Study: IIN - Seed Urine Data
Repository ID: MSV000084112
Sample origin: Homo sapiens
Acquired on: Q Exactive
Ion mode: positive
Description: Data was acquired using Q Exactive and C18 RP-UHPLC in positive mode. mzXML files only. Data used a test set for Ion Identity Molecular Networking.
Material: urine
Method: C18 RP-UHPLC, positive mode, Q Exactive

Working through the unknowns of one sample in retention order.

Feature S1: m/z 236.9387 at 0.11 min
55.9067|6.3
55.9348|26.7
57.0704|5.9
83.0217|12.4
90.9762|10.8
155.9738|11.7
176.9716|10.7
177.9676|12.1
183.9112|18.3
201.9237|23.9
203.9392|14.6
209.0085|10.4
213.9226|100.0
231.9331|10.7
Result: Reads as inorganic or metal-containing ion.

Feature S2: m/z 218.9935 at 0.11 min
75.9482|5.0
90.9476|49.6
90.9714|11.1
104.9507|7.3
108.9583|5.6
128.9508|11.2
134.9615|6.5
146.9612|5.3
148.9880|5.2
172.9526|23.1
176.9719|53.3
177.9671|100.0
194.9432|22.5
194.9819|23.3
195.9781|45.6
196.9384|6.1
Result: Reads as inorganic or metal-containing ion.

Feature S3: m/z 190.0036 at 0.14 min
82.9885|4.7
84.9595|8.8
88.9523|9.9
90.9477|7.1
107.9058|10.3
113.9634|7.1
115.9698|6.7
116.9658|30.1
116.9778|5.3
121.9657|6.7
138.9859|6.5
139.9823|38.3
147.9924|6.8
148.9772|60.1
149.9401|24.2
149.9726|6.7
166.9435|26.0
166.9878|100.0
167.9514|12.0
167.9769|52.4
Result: Reads as inorganic or metal-containing ion.

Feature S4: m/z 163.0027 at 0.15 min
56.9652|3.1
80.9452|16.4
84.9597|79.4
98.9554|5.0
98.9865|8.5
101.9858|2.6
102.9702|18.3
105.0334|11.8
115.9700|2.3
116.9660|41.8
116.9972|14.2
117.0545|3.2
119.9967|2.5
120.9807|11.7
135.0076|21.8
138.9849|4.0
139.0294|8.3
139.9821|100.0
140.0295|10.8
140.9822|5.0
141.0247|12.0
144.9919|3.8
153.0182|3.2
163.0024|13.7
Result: Reads as inorganic or metal-containing ion.

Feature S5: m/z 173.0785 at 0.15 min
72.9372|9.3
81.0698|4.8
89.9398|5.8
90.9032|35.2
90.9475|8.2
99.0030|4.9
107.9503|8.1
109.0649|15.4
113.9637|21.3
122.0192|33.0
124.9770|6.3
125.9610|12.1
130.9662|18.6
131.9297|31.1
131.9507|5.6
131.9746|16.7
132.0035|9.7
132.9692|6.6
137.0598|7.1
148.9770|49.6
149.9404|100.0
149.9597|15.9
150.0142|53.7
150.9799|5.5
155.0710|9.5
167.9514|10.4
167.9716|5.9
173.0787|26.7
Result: Ion formula probably C6H14NaO4+. This spectrum alone may not be enough to confirm it. Some main peaks are unassigned, so the spectrum may be mixed.

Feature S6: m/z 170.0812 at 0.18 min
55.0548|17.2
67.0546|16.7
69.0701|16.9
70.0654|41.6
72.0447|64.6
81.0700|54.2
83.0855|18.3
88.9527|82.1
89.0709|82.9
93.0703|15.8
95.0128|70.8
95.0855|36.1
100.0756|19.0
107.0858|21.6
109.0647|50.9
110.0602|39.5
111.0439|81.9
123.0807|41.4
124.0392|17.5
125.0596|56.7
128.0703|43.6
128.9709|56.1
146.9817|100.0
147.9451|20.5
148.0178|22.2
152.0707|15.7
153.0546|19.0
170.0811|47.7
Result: C8H12NO3+; most likely C8H11NO3 as [M+H]+. No structure assigned. A better scan would help confirm this.
Peak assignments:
55.0548: C4H7+
67.0546: C5H7+
69.0701: C5H9+
70.0654: C4H8N+
72.0447: C3H6NO+ (C5H6O2 lost)
81.0700: C6H9+ (C2H3NO3 lost)
83.0855: C6H11+ (C2HNO3 lost)
93.0703: C7H9+ (CH3NO3 lost)
95.0128: C5H3O2+ (C3H9NO lost)
95.0855: C7H11+ (CHNO3 lost)
100.0756: C5H10NO+ (C3H2O2 lost)
109.0647: C7H9O+ (CH3NO2 lost)
110.0602: C6H8NO+ (C2H4O2 lost)
111.0439: C6H7O2+ (C2H5NO lost)
124.0392: C6H6NO2+ (C2H6O lost)
125.0596: C7H9O2+ (CH3NO lost)
128.0703: C6H10NO2+ (C2H2O lost)
152.0707: C8H10NO2+ (H2O lost)
153.0546: C8H9O3+ (NH3 lost)
170.0811: precursor

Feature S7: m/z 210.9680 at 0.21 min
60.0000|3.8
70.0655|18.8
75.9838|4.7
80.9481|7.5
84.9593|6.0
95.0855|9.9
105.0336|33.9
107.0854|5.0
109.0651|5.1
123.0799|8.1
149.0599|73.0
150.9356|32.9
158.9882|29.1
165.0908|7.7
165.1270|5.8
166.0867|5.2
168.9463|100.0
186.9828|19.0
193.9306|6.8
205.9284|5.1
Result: Reads as inorganic or metal-containing ion. A better scan would help confirm this.

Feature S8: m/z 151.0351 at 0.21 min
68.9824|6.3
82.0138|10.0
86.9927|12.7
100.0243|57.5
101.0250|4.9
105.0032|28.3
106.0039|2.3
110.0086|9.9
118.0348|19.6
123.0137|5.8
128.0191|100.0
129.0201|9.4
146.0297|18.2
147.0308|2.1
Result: Likely magnesium adduct ion: MgC5H7N2O2+.

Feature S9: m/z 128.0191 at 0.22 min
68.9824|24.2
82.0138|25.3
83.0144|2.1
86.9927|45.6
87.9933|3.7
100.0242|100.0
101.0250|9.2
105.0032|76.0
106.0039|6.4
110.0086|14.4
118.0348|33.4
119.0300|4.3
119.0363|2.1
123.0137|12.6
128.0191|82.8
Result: Likely magnesium adduct ion: MgC3H6NO3+.

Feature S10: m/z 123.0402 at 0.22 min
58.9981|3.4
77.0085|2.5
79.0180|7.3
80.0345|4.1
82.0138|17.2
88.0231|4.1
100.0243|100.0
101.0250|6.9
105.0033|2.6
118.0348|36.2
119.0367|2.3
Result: Likely magnesium adduct ion: MgC4H7N2O+.

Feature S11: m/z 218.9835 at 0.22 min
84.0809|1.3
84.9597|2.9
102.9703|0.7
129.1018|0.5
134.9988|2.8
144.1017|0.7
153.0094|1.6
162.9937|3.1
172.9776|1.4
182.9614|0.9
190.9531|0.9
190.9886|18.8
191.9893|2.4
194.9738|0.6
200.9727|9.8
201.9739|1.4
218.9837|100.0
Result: Ion formula probably C7H4N2NaO3S+. This spectrum alone may not be enough to confirm it.
Peak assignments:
134.9988: C4H4N2NaS+ (C3O3 lost)
162.9937: C5H4N2NaOS+ (C2O2 lost)
190.9886: C6H4N2NaO2S+ (CO lost)
218.9837: precursor

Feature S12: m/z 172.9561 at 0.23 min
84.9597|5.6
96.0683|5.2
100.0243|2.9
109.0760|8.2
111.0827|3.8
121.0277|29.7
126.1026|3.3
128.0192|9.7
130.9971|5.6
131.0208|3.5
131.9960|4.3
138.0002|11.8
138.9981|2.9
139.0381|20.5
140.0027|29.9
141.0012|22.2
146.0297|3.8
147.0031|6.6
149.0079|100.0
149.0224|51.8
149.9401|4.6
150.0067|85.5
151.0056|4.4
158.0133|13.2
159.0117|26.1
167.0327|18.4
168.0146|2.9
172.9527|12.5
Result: Reads as inorganic or metal-containing ion. A better scan would help confirm this.

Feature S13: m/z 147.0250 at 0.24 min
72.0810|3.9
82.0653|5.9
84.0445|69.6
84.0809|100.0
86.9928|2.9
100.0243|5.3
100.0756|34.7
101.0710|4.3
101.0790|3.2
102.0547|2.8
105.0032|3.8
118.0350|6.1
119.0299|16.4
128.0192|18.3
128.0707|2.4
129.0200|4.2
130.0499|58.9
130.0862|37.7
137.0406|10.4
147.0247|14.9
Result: Losses from the precursor: CO to 119.0299.

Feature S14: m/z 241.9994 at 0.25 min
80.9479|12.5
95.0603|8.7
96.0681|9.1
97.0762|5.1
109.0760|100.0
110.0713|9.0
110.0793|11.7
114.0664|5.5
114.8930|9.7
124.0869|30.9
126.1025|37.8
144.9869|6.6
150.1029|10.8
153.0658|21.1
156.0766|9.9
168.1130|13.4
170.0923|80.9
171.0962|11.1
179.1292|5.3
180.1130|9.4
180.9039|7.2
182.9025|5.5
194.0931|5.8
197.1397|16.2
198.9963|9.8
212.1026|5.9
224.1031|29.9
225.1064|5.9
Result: No annotation.

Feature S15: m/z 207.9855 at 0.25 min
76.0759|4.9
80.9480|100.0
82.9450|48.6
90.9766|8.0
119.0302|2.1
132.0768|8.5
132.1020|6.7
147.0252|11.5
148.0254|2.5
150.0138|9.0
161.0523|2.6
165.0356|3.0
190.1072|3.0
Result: Reads as inorganic or metal-containing ion. A better scan would help confirm this.

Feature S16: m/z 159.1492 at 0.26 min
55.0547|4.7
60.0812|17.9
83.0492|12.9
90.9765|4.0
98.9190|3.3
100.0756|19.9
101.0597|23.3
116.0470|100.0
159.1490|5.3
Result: Ion formula C8H19N2O+; adduct and structure open. Some main peaks are unassigned, so the spectrum may be mixed.

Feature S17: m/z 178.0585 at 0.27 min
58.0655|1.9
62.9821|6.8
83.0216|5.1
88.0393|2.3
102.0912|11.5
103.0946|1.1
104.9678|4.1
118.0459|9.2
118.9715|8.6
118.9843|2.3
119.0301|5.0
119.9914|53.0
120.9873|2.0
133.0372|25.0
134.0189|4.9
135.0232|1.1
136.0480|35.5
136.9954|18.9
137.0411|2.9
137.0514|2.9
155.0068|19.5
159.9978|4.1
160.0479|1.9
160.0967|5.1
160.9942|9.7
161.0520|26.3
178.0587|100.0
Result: Ion formula C6H9N3NaO2+; adduct and structure open.

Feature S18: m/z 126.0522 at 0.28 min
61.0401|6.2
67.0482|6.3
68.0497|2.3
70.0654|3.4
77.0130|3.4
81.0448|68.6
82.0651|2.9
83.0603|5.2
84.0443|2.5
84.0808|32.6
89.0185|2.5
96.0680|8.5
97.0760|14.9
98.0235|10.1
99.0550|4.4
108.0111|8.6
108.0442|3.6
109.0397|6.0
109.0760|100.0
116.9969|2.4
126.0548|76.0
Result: C6H8NO2+; most likely C6H7NO2 as [M+H]+. No structure assigned.

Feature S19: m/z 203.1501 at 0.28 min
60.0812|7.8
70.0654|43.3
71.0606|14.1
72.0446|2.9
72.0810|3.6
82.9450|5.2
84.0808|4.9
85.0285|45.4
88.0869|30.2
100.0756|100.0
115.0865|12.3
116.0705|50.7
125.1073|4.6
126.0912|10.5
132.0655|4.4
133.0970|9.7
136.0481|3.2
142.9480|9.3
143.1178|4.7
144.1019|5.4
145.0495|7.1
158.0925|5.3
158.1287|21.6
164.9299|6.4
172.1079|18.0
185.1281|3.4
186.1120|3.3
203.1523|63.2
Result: Losses from the precursor: CH5N to 172.1079, CH3NO to 158.1287. Candidate ion formulas, none certain: C8H19N4O2+ 0.72. If right, neutral C8H18N4O2, [M+H]+. Under C8H19N4O2+: main product ions: 172.1079 C7H14N3O2+, 158.1287 C7H16N3O+, 158.0925 C6H12N3O2+, 144.1019 C7H14NO2+, 143.1178 C7H15N2O+, 133.0970 C5H13N2O2+, 126.0912 C7H12NO+, 125.1073 C7H13N2+, 116.0705 C5H10NO2+, 115.0865 C5H11N2O+, 100.0756 C5H10NO+, 88.0869 C3H10N3+, 85.0285 C4H5O2+, 84.0808 C5H10N+, 71.0606 C3H7N2+, 70.0654 C4H8N+, 60.0812 C3H10N+. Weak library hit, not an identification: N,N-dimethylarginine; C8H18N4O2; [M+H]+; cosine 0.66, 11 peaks. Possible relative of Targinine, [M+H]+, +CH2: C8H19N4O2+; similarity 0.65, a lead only.
